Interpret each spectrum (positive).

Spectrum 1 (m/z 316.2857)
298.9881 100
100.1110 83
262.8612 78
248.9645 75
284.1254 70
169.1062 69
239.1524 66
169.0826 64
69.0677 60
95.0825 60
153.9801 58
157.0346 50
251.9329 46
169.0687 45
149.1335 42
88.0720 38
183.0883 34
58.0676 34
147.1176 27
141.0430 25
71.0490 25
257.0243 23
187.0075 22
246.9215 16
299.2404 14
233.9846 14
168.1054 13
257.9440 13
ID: Best ion formula, uncertain: C18H38NO3+. Much of the strong signal is not assigned to this ion. Retention time: 14.4 min.

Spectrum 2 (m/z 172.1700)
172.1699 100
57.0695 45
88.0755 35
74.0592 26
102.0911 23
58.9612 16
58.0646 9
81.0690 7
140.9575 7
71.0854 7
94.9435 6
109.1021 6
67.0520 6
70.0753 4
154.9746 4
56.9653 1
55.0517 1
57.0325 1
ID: [M+H]+ of C10H21NO; best candidate, uncertain: Decanamide, CCCCCCCCCC(N)=O. Confidence 0.68. Retention time: 14.4 min.
Candidates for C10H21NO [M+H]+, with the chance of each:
- Decanamide, CCCCCCCCCC(N)=O (68%)
- something else (32%)
Peak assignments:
- 57.0695: C4H9+
- 58.0646: C3H8N+
- 71.0854: C5H11+
- 74.0592: C3H8NO+ loss of C7H14
- 81.0690: C6H9+ loss of C4H13NO
- 88.0755: C4H10NO+ loss of C6H12
- 102.0911: C5H12NO+ loss of C5H10
- 109.1021: C8H13+ loss of C2H9NO
- 172.1699: C10H22NO+ precursor

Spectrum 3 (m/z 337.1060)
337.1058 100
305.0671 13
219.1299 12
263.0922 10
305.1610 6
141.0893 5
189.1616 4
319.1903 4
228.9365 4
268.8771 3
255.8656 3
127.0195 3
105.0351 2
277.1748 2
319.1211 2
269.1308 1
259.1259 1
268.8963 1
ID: Best ion formula, uncertain: C18H18NaO5+. This ion alone may not settle the call. Retention time: 14.2 min.

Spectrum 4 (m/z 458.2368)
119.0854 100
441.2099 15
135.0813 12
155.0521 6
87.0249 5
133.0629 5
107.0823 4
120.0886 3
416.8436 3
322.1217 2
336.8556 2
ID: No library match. No formula scored well. Mass differences fit NH3 to 441.2099. Retention time: 14.4 min.

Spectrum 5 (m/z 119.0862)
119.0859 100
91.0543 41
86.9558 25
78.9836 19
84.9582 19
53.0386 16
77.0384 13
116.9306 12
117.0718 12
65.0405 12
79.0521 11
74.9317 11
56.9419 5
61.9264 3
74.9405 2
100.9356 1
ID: Composition C9H11+; not identified further. Retention time: 14.4 min.

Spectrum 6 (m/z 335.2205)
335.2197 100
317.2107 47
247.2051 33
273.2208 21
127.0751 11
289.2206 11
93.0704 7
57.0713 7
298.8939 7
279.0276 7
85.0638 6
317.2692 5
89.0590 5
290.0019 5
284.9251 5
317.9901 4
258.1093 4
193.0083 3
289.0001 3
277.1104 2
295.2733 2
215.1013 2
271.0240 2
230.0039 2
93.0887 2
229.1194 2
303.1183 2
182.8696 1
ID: Best ion formula, uncertain: C20H31O4+. This scan alone may not settle the call. Confidence 0.59. Retention time: 14.2 min.
Peak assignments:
- 85.0638: C5H9O+
- 93.0704: C7H9+
- 127.0751: C7H11O2+
- 247.2051: C17H27O+ loss of C3H4O3
- 273.2208: C19H29O+ loss of CH2O3
- 317.2107: C20H29O3+ loss of H2O
- 335.2197: C20H31O4+ precursor

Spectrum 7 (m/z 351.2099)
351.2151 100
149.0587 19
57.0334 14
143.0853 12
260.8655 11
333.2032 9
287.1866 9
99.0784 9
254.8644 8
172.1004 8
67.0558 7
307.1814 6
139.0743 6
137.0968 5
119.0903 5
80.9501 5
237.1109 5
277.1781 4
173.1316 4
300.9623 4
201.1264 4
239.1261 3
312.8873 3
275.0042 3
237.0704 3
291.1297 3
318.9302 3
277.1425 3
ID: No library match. Ranked ion formulas (unconfirmed): C22H27N2O2+ (53% of fragment height). Retention time: 14.1 min.

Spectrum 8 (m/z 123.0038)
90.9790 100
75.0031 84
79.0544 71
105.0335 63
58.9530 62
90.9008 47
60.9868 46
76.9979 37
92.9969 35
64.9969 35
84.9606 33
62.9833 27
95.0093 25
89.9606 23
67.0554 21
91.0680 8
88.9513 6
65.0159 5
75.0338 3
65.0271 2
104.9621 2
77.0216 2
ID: Reads as inorganic or metal-containing ion. This scan alone may not settle the call. Confidence 0.71. Retention time: 14.3 min.

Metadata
Species: Mus musculus
Mass spectrometer: 6545 Q-TOF LC/MS
Treatment: IL-10 engineered extracellular vesicles
Extract: chloroform-methanol-water (1:3:1)
Latitude and longitude as deposited: 40.00 N, 83.02 W
Health: ARDS (acute respiratory distress syndrome)
Material: bronchoalveolar lavage fluid
Study: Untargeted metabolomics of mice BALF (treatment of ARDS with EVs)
Keywords: BALF, Mouse, ARDS, Lung inflammation, Extracellular vesicles
MassIVE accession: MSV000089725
